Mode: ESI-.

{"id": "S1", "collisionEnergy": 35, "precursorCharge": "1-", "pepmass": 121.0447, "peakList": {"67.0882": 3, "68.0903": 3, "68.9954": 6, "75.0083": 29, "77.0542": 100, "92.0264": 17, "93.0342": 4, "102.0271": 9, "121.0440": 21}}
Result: Neutral losses: CO2 to 77.0542. The spectrum may be mixed. RT 370 s.

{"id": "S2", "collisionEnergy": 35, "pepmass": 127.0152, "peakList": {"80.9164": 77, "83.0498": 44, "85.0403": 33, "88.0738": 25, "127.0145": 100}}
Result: Ion formula C4H3N2O3-; adduct and structure open. This scan alone may not settle the call. The spectrum may be mixed. RT 370 s.

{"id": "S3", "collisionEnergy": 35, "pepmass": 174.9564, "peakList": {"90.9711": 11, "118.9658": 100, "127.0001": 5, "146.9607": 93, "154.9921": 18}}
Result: Likely calcium adduct ion: CaC3H3O6-. Confidence 0.89. RT 371 s.

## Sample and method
Sample origin: Homo sapiens
MS platform: Thermo Orbitrap Fusion Lumos Tribrid
Study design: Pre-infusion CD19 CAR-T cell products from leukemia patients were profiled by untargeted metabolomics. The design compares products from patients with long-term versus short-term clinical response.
Clinical group: leukemia
Method: reversed-phase negative mode
Material: pre-infusion CD19 CAR-T cells
Sample: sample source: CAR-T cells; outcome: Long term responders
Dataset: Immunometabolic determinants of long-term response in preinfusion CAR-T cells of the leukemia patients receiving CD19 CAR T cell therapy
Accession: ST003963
